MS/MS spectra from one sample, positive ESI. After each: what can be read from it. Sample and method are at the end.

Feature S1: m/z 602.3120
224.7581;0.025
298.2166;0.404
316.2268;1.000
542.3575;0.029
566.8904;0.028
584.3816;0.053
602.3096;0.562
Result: Formula candidates: C36H44NO7+ (69% of fragment height). RT 6.4 min.

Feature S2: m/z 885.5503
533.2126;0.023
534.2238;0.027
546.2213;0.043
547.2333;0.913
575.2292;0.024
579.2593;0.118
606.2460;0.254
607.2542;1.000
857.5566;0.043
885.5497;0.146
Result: [M+H]+ of C55H72N4O6; a weak lead is Pheophytin-b, C=Cc1c(C)c2cc3nc(c4c5[nH]c(cc6nc(cc1[nH]2)C(C=O)=C6CC)c(C)c5C(=O)C4C(=O)OC)C(CCC(=O)OCC=C(C)CCCC(C)CCCC(C)CCCC(C)C)C3C or something close to it. Likely class: Tetrapyrroles and derivatives. Estimated probability 0.67. RT 7.6 min.
Annotated peaks: 547.2333 = C33H31N4O4+; 579.2593 = C34H35N4O5+; 606.2460 = C35H34N4O6+•; 607.2542 = C35H35N4O6+; 857.5566 = C54H73N4O5+ (loss of CO); 885.5497 = precursor
Possible structures for C55H72N4O6 [M+H]+ (probability): Pheophytin-b, C=Cc1c(C)c2cc3nc(c4c5[nH]c(cc6nc(cc1[nH]2)C(C=O)=C6CC)c(C)c5C(=O)C4C(=O)OC)C(CCC(=O)OCC=C(C)CCCC(C)CCCC(C)CCCC(C)C)C3C, p=0.67; not listed, p=0.33

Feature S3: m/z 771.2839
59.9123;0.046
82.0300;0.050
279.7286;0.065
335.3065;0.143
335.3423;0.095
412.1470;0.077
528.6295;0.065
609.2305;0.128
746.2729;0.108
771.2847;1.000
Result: Tentative composition C37H48NaO16+. A better scan would help confirm this. RT 4.8 min.

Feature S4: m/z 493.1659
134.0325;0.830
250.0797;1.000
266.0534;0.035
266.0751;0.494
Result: Formula candidates: C19H29N2O13+ (93% of fragment height). RT 1.8 min.

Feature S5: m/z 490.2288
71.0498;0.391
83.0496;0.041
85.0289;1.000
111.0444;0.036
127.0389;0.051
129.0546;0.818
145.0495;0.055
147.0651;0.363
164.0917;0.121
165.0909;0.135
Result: [M+NH4]+ of C22H32O11; a weak lead is Eugenol rutinoside, C=CCc1ccc(OC2OC(COC3OC(C)C(O)C(O)C3O)C(O)C(O)C2O)c(OC)c1 or something close to it. Estimated probability 0.52. RT 4.8 min.
Annotated peaks: 71.0498 = C4H7O+; 83.0496 = C5H7O+; 85.0289 = C4H5O2+; 127.0389 = C6H7O3+; 129.0546 = C6H9O3+; 145.0495 = C6H9O4+; 147.0651 = C6H11O4+; 164.0917 = C6H14NO4+; 165.0909 = C10H13O2+
Possible structures for C22H32O11 [M+NH4]+ (probability): Eugenol rutinoside, C=CCc1ccc(OC2OC(COC3OC(C)C(O)C(O)C3O)C(O)C(O)C2O)c(OC)c1, p=0.35; not listed, p=0.65

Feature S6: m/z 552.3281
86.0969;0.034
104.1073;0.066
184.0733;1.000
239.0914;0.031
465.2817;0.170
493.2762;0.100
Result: Tentatively the lipid LPC 18:2;O2 (C26H50NO9P, [M+H]+). Estimated probability 0.72. RT 7.0 min.
Annotated peaks: 104.1073 = C5H14NO+; 184.0733 = C5H15NO4P+

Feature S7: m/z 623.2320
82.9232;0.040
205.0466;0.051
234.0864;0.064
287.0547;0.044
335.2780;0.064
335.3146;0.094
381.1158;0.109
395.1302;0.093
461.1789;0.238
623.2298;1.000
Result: Tentative composition C28H40NaO14+. Estimated probability 0.83. RT 4.2 min.
Annotated peaks: 205.0466 = C9H10NaO4+; 234.0864 = C11H15NaO4+•; 287.0547 = C15H11O6+; 381.1158 = C16H22NaO9+; 395.1302 = C17H24NaO9+; 461.1789 = C22H30NaO9+; 623.2298 = precursor

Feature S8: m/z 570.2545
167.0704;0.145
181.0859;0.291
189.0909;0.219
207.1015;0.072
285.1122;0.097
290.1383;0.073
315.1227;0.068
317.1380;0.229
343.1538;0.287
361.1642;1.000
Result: [M+NH4]+ of C27H36O12; a weak lead is COc1cc(C2Oc3c(OC)cc(CCCO)cc3C2COC2OC(CO)C(O)C(O)C2O)cc(OC)c1O or something close to it. Likely class: 2-arylbenzofuran flavonoids. Estimated probability 0.52. RT 4.4 min.
Annotated peaks: 167.0704 = C9H11O3+; 181.0859 = C10H13O3+; 189.0909 = C12H13O2+; 207.1015 = C12H15O3+; 285.1122 = C17H17O4+; 290.1383 = C16H20NO4+; 315.1227 = C18H19O5+; 317.1380 = C18H21O5+; 343.1538 = C20H23O5+; 361.1642 = C20H25O6+

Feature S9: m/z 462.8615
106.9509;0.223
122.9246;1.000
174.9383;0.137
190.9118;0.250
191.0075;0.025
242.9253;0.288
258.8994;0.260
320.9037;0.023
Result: Reads as inorganic or metal-containing ion. Estimated probability 0.80. RT 1.8 min.

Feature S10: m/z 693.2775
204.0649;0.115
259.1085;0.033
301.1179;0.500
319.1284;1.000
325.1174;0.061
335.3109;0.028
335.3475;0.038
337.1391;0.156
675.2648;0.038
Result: Ion C35H41N4O11+, likely [M+H]+ of C35H40N4O11; structure open. Likely class: Tetrapyrroles and derivatives. Estimated probability 0.74. RT 4.7 min.
Annotated peaks: 204.0649 = C11H10NO3+; 301.1179 = C16H17N2O4+; 319.1284 = C16H19N2O5+; 325.1174 = C18H17N2O4+; 337.1391 = C16H21N2O6+
Possible structures for C35H40N4O11 [M+H]+ (probability): COC(=O)C1C(=O)c2c([nH]c(Cc3[nH]c(C=O)c(C)c3CCO)c2C)C1c1[nH]c(C=C2NC(=O)C(C(O)CO)=C2CO)c(C)c1CCC(=O)O (in silico), p=0.11; not listed, p=0.89

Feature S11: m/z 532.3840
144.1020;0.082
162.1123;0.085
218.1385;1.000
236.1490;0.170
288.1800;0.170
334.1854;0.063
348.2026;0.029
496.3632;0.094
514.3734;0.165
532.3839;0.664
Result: Tentative composition C28H54NO8+. A better scan would help confirm this. Estimated probability 0.77. RT 7.6 min.
Annotated peaks: 144.1020 = C7H14NO2+; 162.1123 = C7H16NO3+; 218.1385 = C10H20NO4+; 236.1490 = C10H22NO5+; 288.1800 = C14H26NO5+; 334.1854 = C15H28NO7+; 496.3632 = C28H50NO6+ (loss of 2 H2O); 514.3734 = C28H52NO7+ (loss of H2O); 532.3839 = precursor

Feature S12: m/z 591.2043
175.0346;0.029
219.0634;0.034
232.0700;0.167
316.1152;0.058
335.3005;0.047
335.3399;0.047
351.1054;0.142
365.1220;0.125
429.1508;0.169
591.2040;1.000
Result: [M+Na]+ of C27H36O13; a weak lead is Citrusin B, COc1cc(C(O)C(CO)Oc2c(OC)cc(C=CCO)cc2OC)ccc1OC1OC(CO)C(O)C(O)C1O or something close to it. Likely class: Lignan glycosides. Estimated probability 0.57. RT 4.3 min.
Annotated peaks: 219.0634 = C10H12NaO4+; 232.0700 = C11H13NaO4+•; 316.1152 = C14H20O8+•; 351.1054 = C15H20NaO8+; 429.1508 = C21H26NaO8+; 591.2040 = precursor
Possible structures for C27H36O13 [M+Na]+ (probability): Citrusin B, COc1cc(C(O)C(CO)Oc2c(OC)cc(C=CCO)cc2OC)ccc1OC1OC(CO)C(O)C(O)C1O, p=0.57; not listed, p=0.43

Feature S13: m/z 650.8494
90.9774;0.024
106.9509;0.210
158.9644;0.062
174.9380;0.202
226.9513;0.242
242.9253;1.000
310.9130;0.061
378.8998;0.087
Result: Reads as inorganic or metal-containing ion. Estimated probability 0.80. RT 1.8 min.

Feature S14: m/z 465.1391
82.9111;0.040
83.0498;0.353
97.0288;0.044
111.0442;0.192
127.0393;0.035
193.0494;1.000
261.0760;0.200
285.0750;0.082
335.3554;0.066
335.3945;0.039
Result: Tentative composition C22H25O11+. Estimated probability 0.78. RT 3.6 min.
Annotated peaks: 83.0498 = C5H7O+; 97.0288 = C5H5O2+; 111.0442 = C6H7O2+; 193.0494 = C10H9O4+; 261.0760 = C14H13O5+; 285.0750 = C16H13O5+

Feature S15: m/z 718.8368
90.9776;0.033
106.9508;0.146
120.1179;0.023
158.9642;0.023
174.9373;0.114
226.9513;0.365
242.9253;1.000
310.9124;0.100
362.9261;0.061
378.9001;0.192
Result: Probably not a sample metabolite as such: salt cluster ion, C10H10O20Na10K+. Estimated probability 0.83. RT 1.8 min.

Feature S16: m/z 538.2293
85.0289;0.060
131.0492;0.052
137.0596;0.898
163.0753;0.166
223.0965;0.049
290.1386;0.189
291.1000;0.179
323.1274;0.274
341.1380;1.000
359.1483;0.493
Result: [M+NH4]+ of C26H32O11; a weak lead is Matairesinoside, COc1cc(CC2COC(=O)C2Cc2ccc(OC3OC(CO)C(O)C(O)C3O)c(OC)c2)ccc1O or something close to it. Likely class: Lignan glycosides. Estimated probability 0.53. RT 5.0 min.
Annotated peaks: 85.0289 = C4H5O2+; 131.0492 = C9H7O+; 137.0596 = C8H9O2+; 163.0753 = C10H11O2+; 223.0965 = C12H15O4+; 290.1386 = C16H20NO4+; 341.1380 = C20H21O5+; 359.1483 = C20H23O6+
Possible structures for C26H32O11 [M+NH4]+ (probability): Matairesinoside, COc1cc(CC2COC(=O)C2Cc2ccc(OC3OC(CO)C(O)C(O)C3O)c(OC)c2)ccc1O, p=0.53; Styraxlignolide d, COc1cc(CC2C(=O)OCC2Cc2ccc(OC3OC(CO)C(O)C(O)C3O)c(OC)c2)ccc1O, p=0.08; not listed, p=0.39

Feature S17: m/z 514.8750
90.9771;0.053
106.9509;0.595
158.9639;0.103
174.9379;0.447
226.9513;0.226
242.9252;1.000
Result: Reads as inorganic or metal-containing ion. Estimated probability 0.80. RT 1.8 min.

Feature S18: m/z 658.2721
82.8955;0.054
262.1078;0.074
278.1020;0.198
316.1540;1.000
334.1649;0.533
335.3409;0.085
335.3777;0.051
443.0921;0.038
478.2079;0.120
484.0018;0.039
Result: Tentative composition C30H44NO15+. Estimated probability 0.79. RT 5.3 min.
Annotated peaks: 262.1078 = C14H16NO4+; 278.1020 = C14H16NO5+; 316.1540 = C18H22NO4+; 334.1649 = C18H24NO5+; 478.2079 = C24H32NO9+

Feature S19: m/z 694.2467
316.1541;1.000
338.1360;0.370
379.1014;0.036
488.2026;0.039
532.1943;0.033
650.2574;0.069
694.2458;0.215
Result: Formula candidates: C29H45NO16P+ (100% of fragment height); C34H41NNaO13+ (100% of fragment height). RT 6.7 min.

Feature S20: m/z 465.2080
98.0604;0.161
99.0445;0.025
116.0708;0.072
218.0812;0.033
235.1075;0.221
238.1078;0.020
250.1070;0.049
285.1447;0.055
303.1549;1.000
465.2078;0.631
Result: [M+H]+ of C19H32N2O11; a weak lead is COC1=C(NC(CCC(N)=O)COC2OC(CO)C(O)C(O)C2O)CC(O)(CO)CC1=O or something close to it. Estimated probability 0.51. RT 1.9 min.
Annotated peaks: 98.0604 = C5H8NO+; 116.0708 = C5H10NO2+; 235.1075 = C12H15N2O3+; 250.1070 = C13H16NO4+; 285.1447 = C13H21N2O5+; 303.1549 = C13H23N2O6+; 465.2078 = precursor
Possible structures for C19H32N2O11 [M+H]+ (probability): COC1=C(NC(CCC(N)=O)COC2OC(CO)C(O)C(O)C2O)CC(O)(CO)CC1=O, p=0.38; COC1=C(NC(CCC(N)=O)COC2C(CO)OC(O)C(O)C2O)CC(O)(CO)CC1=O, p=0.18; COC1=C(NC(CO)CCC(N)=O)CC(CO)(OC2C(CO)OC(O)C(O)C2O)CC1=O, p=0.03; not listed, p=0.41

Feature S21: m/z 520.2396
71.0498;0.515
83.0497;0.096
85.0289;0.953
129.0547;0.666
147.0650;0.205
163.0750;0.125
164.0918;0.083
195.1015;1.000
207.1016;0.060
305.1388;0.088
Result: [M+NH4]+ of C23H34O12; a weak lead is C=CCc1cc(OC)c(OC2OC(COC3OC(C)C(O)C(O)C3O)C(O)C(O)C2O)c(OC)c1 or something close to it. Likely class: Organooxygen compounds. Estimated probability 0.52. RT 4.8 min.
Annotated peaks: 71.0498 = C4H7O+; 83.0497 = C5H7O+; 85.0289 = C4H5O2+; 129.0547 = C6H9O3+; 147.0650 = C6H11O4+; 163.0750 = C10H11O2+; 164.0918 = C6H14NO4+; 195.1015 = C11H15O3+; 207.1016 = C12H15O3+
Possible structures for C23H34O12 [M+NH4]+ (probability): C=CCc1cc(OC)c(OC2OC(COC3OC(C)C(O)C(O)C3O)C(O)C(O)C2O)c(OC)c1, p=0.38; not listed, p=0.62

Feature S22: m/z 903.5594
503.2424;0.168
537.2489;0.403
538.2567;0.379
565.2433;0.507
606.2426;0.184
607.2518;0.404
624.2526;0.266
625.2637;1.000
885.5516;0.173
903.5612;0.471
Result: [M+H]+ of C55H74N4O7; a weak lead is C=Cc1c(C)c2cc3nc(c4c5nc(cc6[nH]c(cc1[nH]2)c(C)c6CC)C(C)=C5C(=O)OC4(O)C(=O)OC)C(CCC(=O)OCC=C(C)CCCC(C)CCCC(C)CCCC(C)C)C3C or something close to it. Likely class: Tetrapyrroles and derivatives. Estimated probability 0.62. RT 7.7 min.
Annotated peaks: 537.2489 = C32H33N4O4+; 565.2433 = C33H33N4O5+; 625.2637 = C35H37N4O7+; 885.5516 = C55H73N4O6+ (loss of H2O); 903.5612 = precursor
Possible structures for C55H74N4O7 [M+H]+ (probability): C=Cc1c(C)c2cc3nc(c4c5nc(cc6[nH]c(cc1[nH]2)c(C)c6CC)C(C)=C5C(=O)OC4(O)C(=O)OC)C(CCC(=O)OCC=C(C)CCCC(C)CCCC(C)CCCC(C)C)C3C, p=0.62; not listed, p=0.38

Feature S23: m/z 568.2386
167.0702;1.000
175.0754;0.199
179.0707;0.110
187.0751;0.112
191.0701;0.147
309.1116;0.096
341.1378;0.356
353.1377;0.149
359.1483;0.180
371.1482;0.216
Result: [M+NH4]+ of C27H34O12; a weak lead is Scorzonoside, COc1cc(C2Oc3c(OC)cc(C=CCO)cc3C2CO)cc(OC)c1OC1OC(CO)C(O)C(O)C1O or something close to it. Likely class: 2-arylbenzofuran flavonoids. Estimated probability 0.52. RT 4.4 min.
Annotated peaks: 167.0702 = C9H11O3+; 175.0754 = C11H11O2+; 179.0707 = C10H11O3+; 187.0751 = C12H11O2+; 191.0701 = C11H11O3+; 309.1116 = C19H17O4+; 341.1378 = C20H21O5+; 359.1483 = C20H23O6+; 371.1482 = C21H23O6+
Possible structures for C27H34O12 [M+NH4]+ (probability): Scorzonoside, COc1cc(C2Oc3c(OC)cc(C=CCO)cc3C2CO)cc(OC)c1OC1OC(CO)C(O)C(O)C1O, p=0.13; COc1cc(C2Oc3c(OC)cc(C=CCO)cc3C2COC2OC(CO)C(O)C(O)C2O)cc(OC)c1O, p=0.04; not listed, p=0.83

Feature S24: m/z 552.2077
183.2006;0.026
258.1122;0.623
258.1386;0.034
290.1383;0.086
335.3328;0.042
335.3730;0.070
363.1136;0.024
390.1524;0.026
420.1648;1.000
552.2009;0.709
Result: Mass differences fit C5H8O4 to 420.1648. Formula candidates: C30H36NO5P2+ (77% of fragment height). RT 5.1 min.

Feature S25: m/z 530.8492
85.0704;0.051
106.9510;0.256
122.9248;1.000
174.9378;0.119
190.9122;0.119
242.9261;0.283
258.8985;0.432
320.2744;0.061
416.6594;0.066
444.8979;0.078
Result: Reads as inorganic or metal-containing ion. Estimated probability 0.80. RT 1.8 min.

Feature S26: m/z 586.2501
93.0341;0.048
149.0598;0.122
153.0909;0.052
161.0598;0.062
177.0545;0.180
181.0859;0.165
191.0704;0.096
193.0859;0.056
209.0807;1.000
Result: [M+NH4]+ of C27H36O13; a weak lead is Citrusin B, COc1cc(C(O)C(CO)Oc2c(OC)cc(C=CCO)cc2OC)ccc1OC1OC(CO)C(O)C(O)C1O or something close to it. Estimated probability 0.52. RT 4.1 min.
Annotated peaks: 93.0341 = C6H5O+; 149.0598 = C9H9O2+; 153.0909 = C9H13O2+; 161.0598 = C10H9O2+; 177.0545 = C10H9O3+; 181.0859 = C10H13O3+; 191.0704 = C11H11O3+; 193.0859 = C11H13O3+; 209.0807 = C11H13O4+
Possible structures for C27H36O13 [M+NH4]+ (probability): Citrusin B, COc1cc(C(O)C(CO)Oc2c(OC)cc(C=CCO)cc2OC)ccc1OC1OC(CO)C(O)C(O)C1O, p=0.30; Guaiacylglycerol beta-sinapyl ether 7-O-glucoside, COc1cc(C(OC2OC(CO)C(O)C(O)C2O)C(CO)Oc2c(OC)cc(C=CCO)cc2OC)ccc1O, p=0.11; COc1cc(C(O)C(CO)Oc2c(OC)cc(C=CCOC3OC(CO)C(O)C(O)C3O)cc2OC)ccc1O, p=0.03; not listed, p=0.56

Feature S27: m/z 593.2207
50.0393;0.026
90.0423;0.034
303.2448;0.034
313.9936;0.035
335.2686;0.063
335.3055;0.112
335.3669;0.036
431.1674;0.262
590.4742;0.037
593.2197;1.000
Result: Tentative composition C27H38NaO13+. A better scan would help confirm this. RT 3.9 min.

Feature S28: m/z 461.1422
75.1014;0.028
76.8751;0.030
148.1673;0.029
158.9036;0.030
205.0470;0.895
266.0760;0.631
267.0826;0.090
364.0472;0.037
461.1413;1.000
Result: Ion C21H26NaO10+, likely [M+Na]+ of C21H26O10; structure open. Estimated probability 0.88. RT 4.1 min.
Annotated peaks: 205.0470 = C9H10NaO4+; 266.0760 = C11H15NaO6+•; 461.1413 = precursor
Possible structures for C21H26O10 [M+Na]+ (probability): COc1cc(C(=O)C(CO)Oc2c(OC)cc(C(O)C(O)CO)cc2OC)ccc1O (in silico), p=0.23; not listed, p=0.77

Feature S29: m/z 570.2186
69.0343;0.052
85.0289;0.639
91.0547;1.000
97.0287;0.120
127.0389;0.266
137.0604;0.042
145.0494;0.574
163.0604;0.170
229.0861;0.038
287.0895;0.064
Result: [M+NH4]+ of C26H32O13; a weak lead is O=C(OCc1ccccc1)c1ccccc1OC1OC(COC2OC(CO)C(O)C(O)C2O)C(O)C(O)C1O or something close to it. Estimated probability 0.52. RT 5.0 min.
Annotated peaks: 69.0343 = C4H5O+; 85.0289 = C4H5O2+; 91.0547 = C7H7+; 97.0287 = C5H5O2+; 127.0389 = C6H7O3+; 137.0604 = C8H9O2+; 145.0494 = C6H9O4+; 163.0604 = C6H11O5+
Possible structures for C26H32O13 [M+NH4]+ (probability): O=C(OCc1ccccc1)c1ccccc1OC1OC(COC2OC(CO)C(O)C(O)C2O)C(O)C(O)C1O, p=0.18; not listed, p=0.82

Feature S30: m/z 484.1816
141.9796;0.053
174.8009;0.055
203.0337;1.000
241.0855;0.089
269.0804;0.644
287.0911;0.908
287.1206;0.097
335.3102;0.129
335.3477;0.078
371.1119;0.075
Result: [M+NH4]+ of C22H26O11; a weak lead is CC(C)(OC1OC(CO)C(O)C(O)C1O)C(O)COc1c2occc2cc2ccc(=O)oc12 or something close to it. Likely class: Coumarins and derivatives. Estimated probability 0.50. RT 4.7 min.
Annotated peaks: 203.0337 = C11H7O4+; 241.0855 = C15H13O3+; 287.0911 = C16H15O5+; 371.1119 = C20H19O7+
Possible structures for C22H26O11 [M+NH4]+ (probability): CC(C)(OC1OC(CO)C(O)C(O)C1O)C(O)COc1c2occc2cc2ccc(=O)oc12, p=0.21; not listed, p=0.79

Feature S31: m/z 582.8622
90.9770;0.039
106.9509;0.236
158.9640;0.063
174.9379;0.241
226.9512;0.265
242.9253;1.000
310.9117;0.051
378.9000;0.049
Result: Reads as inorganic or metal-containing ion. Estimated probability 0.80. RT 1.8 min.

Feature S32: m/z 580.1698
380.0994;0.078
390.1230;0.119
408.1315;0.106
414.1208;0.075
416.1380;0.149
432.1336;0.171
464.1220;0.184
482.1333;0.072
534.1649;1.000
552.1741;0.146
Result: Mass differences fit CO to 552.1741, CH2O2 to 534.1649. Formula candidates: C23H34NO14S+ (82% of fragment height). RT 5.7 min.

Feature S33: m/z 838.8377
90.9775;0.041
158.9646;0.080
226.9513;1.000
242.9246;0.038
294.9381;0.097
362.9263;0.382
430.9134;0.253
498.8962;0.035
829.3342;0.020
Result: Probably not a sample metabolite as such: salt cluster ion, C12H8O20F6Na11+. Estimated probability 0.89. RT 1.8 min.

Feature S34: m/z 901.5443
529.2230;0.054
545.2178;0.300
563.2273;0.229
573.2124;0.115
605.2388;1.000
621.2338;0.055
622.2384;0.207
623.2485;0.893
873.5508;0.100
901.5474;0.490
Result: Tentative composition C55H73N4O7+. Estimated probability 0.64. RT 7.7 min.
Annotated peaks: 545.2178 = C33H29N4O4+; 563.2273 = C33H31N4O5+; 573.2124 = C34H29N4O5+; 605.2388 = C35H33N4O6+; 621.2338 = C35H33N4O7+; 623.2485 = C35H35N4O7+; 873.5508 = C54H73N4O6+ (loss of CO); 901.5474 = precursor
Possible structures for C55H72N4O7 [M+H]+ (probability): C=Cc1c(C)c2cc3nc(c4c5[nH]c(cc6nc(cc1[nH]2)C(C=O)=C6CC)c(C)c5C(=O)C4(O)C(=O)OC)C(CCC(=O)OCC=C(C)CCCC(C)CCCC(C)CCCC(C)C)C3C, p=0.43; not listed, p=0.57

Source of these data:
Species: Ptelea trifoliata
Acquired on: Orbitrap Fusion
Setting: botanical garden, adult live plants
Material: stem
Study: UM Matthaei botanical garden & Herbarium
Keywords: Plant peptides
